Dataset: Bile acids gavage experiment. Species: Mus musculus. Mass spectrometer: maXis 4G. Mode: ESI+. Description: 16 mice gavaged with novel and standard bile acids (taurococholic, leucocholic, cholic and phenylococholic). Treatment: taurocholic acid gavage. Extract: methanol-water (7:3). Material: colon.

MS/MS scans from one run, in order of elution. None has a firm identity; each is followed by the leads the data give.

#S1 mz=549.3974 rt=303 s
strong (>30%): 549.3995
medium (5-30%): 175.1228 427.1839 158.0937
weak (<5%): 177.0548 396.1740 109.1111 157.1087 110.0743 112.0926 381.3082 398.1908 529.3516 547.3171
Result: By mass alone: 158.0937 C6H12N3O2+, 157.1087 C6H13N4O+.

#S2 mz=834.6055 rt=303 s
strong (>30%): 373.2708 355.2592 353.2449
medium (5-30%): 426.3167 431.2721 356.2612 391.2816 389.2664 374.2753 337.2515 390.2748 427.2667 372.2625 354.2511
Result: Composition C48H84NO10+; not identified further. Another ion of the same compound would help confirm this.

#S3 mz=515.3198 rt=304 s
strong (>30%): 259.1783 [C11H23N4O3+] 112.1165
medium (5-30%): 146.1022 287.1767 [C17H23N2O2+] 260.1866 [C13H26NO4+] 443.3191 150.0939 116.0742 107.0889 149.0955 [C8H11N3+•] 444.3329 515.3260 [C28H43N4O5+ precursor] 188.0757 145.1028 [C11H13+]
Result: Ion formula probably C28H43N4O5+. (p = 0.79).
Structure candidates for C28H42N4O5 [M+H]+, most likely first: 15% CC(C)CC1NCCN(C(Cc2ccccc2)C(=O)N2CCC(CC(N)=O)C2C(=O)OC(C)(C)C)C1=O; 85% not listed

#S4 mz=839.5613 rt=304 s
strong (>30%): 431.2726 432.2761
medium (5-30%): 429.2596 [C33H33+] 201.1263 [C12H18NaO+] 373.2740 [C22H38NaO3+] 379.2887 430.2531 356.2651 433.2784 361.2826 159.0908 380.3031
weak (<5%): 177.0546 288.1405
Result: Ion formula probably C48H80NaO10+. (p = 0.80)

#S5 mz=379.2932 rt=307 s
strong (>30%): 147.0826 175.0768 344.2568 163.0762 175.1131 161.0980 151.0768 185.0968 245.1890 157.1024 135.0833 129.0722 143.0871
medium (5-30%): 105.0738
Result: By mass alone: 157.1024 C12H13+.

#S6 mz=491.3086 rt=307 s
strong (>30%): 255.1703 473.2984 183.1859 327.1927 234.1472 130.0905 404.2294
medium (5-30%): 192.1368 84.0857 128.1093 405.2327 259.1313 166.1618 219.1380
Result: Ion formula probably C27H43N2O6+.

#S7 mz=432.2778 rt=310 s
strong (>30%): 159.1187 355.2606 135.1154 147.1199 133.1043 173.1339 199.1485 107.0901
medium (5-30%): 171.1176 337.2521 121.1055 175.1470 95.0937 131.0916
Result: Ion formula probably C18H42NO10+. This spectrum alone may not be enough to confirm it. Much of the strong signal is not assigned to this ion.

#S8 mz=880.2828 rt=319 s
strong (>30%): 177.0558 [C10H9O3+]
medium (5-30%): 345.0912 355.2632 557.1616 [C20H31NO17+•] 169.0513 [C8H9O4+] 358.2837 391.2799 178.0553 357.2724 109.0341 136.0811 303.1003 346.1002 [C10H20NO12+] 373.2609 [C20H37O6+]
Result: Ion formula probably C40H50NO21+. (p = 0.66)

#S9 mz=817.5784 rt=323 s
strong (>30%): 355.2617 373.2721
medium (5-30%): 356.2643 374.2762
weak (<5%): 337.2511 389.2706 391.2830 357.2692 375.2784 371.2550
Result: Composition C48H81O10+; not identified further. A better scan would help confirm this.

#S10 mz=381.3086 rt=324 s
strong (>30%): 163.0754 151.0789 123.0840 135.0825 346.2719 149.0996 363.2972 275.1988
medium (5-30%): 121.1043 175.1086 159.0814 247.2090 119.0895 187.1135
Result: Ion formula probably C22H41N2O3+. This spectrum alone may not be enough to confirm it. Much of the strong signal is not assigned to this ion.

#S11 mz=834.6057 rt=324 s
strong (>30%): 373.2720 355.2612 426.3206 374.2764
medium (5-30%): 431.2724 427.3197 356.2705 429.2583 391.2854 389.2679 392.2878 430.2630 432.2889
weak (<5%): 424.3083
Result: Composition C48H84NO10+; not identified further. Another ion of the same compound would help confirm this.

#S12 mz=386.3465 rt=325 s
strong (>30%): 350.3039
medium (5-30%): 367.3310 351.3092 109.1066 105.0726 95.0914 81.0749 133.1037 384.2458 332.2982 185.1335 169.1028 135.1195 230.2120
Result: Not annotated.

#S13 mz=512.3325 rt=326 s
strong (>30%): 184.0735 [C5H15NO4P+]
medium (5-30%): 104.1099 110.0759 512.3354 [C24H51NO8P+ precursor] 185.0765 133.1021 [C10H13+] 157.1034
weak (<5%): 86.0988 156.0751 107.0916 175.1076 175.1533 124.9964 189.1272
Result: Ion C24H51NO8P+, likely [M+H]+ of C24H50NO8P; structure open. (p = 0.80)

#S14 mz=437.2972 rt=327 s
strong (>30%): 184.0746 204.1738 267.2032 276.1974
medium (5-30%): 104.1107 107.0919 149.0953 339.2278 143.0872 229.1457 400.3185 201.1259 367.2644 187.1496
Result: Not annotated.

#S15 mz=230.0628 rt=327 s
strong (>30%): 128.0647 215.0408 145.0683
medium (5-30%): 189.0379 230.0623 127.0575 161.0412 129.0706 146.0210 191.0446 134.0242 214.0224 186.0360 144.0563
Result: Ion formula probably C13H12NOS+. This spectrum alone may not be enough to confirm it.

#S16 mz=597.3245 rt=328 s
strong (>30%): 180.1028 [C10H14NO2+] 337.2496 [C19H33N2O3+] 238.0871 [C15H12NO2+] 323.1732 [C15H23N4O4+] 210.0932 [C14H12NO+] 462.2619 [C24H36N3O6+ (loss of C8H9NO)]
medium (5-30%): 126.0255 227.1410 [C11H19N2O3+] 335.2334 228.0988 [C9H14N3O4+] 181.1047 159.1174 [C12H15+] 319.2433 [C24H31+] 351.1693
Result: Ion formula probably C32H45N4O7+. Another ion of the same compound would help confirm this. (p = 0.63)

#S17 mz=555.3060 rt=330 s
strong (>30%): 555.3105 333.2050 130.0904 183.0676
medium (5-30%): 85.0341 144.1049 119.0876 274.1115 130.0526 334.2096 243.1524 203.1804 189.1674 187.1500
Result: Ion formula probably C26H48N2NaO7S+. Another ion of the same compound would help confirm this.

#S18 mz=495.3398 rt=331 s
strong (>30%): 255.1697 149.0976 [C10H13O+] 183.1872 [C11H23N2+] 189.1289 [C13H17O+]
medium (5-30%): 128.0735 432.3094 175.1133 [C12H15O+] 334.2350 495.3350 128.1092 166.1601 [C11H20N+] 414.2990 133.1018 [C10H13+] 150.1042 [C10H14O+•]
Result: Ion formula probably C27H47N2O6+. A better scan would help confirm this. (p = 0.78)

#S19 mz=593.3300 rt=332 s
strong (>30%): 180.1037 [C10H14NO2+]
medium (5-30%): 303.1682 [C12H23N4O5+] 181.1065 468.2504 [C26H34N3O5+ (loss of C7H11NO)] 304.1740 462.2657 [C29H36NO4+ (loss of C4H9N3O2)]
weak (<5%): 337.2494 [C19H33N2O3+] 343.1637 301.1522 124.0789 344.1714 345.1768
Result: Tentatively Urobilinogen, CCC1=C(C)C(Cc2[nH]c(Cc3[nH]c(CC4NC(=O)C(C)=C4CC)c(C)c3CCC(=O)O)c(CCC(=O)O)c2C)NC1=O (C33H44N4O6, [M+H]+). Class: Tetrapyrroles and derivatives. (p = 0.63).
Structure candidates for C33H44N4O6 [M+H]+, most likely first: 63% Urobilinogen, CCC1=C(C)C(Cc2[nH]c(Cc3[nH]c(CC4NC(=O)C(C)=C4CC)c(C)c3CCC(=O)O)c(CCC(=O)O)c2C)NC1=O; 6% CCC1=C(C)C(Cc2[nH]c(Cc3[nH]c(CC4NC(=O)C(CC)=C4C)c(C)c3CCC(=O)O)c(CCC(=O)O)c2C)NC1=O; 31% not listed

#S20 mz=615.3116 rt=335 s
strong (>30%): 313.1513 202.0840 325.1500 [C12H22N4NaO5+]
medium (5-30%): 314.1543 315.1659 [C11H24N4NaO5+] 615.3154 [C33H44N4NaO6+ precursor] 326.1538 462.2663 [C29H36NO4+ (loss of C4H8N3NaO2)] 203.0876 281.1620 [C13H21N4O3+] 490.2271 146.0610 [C9H8NO+] 190.0849 [C9H13NNaO2+]
weak (<5%): 327.1661 [C12H24N4NaO5+]
Result: Tentatively Urobilinogen, CCC1=C(C)C(Cc2[nH]c(Cc3[nH]c(CC4NC(=O)C(C)=C4CC)c(C)c3CCC(=O)O)c(CCC(=O)O)c2C)NC1=O (C33H44N4O6, [M+Na]+). (p = 0.56).
Structure candidates for C33H44N4O6 [M+Na]+, most likely first: 56% Urobilinogen, CCC1=C(C)C(Cc2[nH]c(Cc3[nH]c(CC4NC(=O)C(C)=C4CC)c(C)c3CCC(=O)O)c(CCC(=O)O)c2C)NC1=O; 16% CCC1=C(C)C(Cc2[nH]c(Cc3[nH]c(CC4NC(=O)C(CC)=C4C)c(C)c3CCC(=O)O)c(CCC(=O)O)c2C)NC1=O; 28% not listed

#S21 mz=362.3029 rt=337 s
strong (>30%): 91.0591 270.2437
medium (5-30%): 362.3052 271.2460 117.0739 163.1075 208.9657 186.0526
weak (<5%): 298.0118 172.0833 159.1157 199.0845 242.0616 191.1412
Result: Ion formula probably C23H40NO2+. A better scan would help confirm this. Much of the strong signal is not assigned to this ion.

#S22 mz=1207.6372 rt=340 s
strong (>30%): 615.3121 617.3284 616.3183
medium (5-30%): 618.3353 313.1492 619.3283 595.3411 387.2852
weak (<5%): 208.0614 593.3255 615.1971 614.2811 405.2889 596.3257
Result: Composition C66H88N8NaO12+; not identified further. Much of the strong signal is not assigned to this ion.

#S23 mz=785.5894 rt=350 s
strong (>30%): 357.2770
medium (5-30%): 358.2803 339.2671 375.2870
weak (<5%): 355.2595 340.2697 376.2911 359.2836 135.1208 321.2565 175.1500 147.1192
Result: Composition C48H81O8+; not identified further. A better scan would help confirm this.

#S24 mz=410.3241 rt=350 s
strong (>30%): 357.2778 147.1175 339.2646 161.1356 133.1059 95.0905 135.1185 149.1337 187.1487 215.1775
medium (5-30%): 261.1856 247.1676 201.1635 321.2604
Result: Composition C24H44NO4+; not identified further. A better scan would help confirm this.

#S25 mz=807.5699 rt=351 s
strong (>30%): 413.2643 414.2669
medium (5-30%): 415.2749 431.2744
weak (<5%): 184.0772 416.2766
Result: Composition C48H80NaO8+; not identified further. A better scan would help confirm this.

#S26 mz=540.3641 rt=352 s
strong (>30%): 184.0740 [C5H15NO4P+]
medium (5-30%): 104.1126 149.0988 131.0894 522.3573 [C26H53NO7P+ (loss of H2O)] 540.3656 [C26H55NO8P+ precursor] 479.2088 109.1030 357.2676 97.1089 141.1300 339.2842 108.0608 215.1801 [C16H23+]
Result: Composition C26H55NO8P+; not identified further. A better scan would help confirm this. (p = 0.94)

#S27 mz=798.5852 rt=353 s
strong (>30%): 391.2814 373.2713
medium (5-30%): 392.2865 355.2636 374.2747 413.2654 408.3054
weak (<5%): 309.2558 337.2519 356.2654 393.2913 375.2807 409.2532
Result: Ion formula probably C48H80NO8+. Another ion of the same compound would help confirm this.

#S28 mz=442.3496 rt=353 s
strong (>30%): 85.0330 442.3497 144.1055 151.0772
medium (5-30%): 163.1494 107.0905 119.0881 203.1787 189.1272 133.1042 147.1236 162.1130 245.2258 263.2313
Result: By mass alone: 163.1494 C12H19+, 162.1130 C7H16NO3+.

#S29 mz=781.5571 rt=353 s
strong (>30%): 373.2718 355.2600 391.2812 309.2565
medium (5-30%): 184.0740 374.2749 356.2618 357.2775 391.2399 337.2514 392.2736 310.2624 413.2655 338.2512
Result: Composition C48H77O8+; not identified further. A better scan would help confirm this.
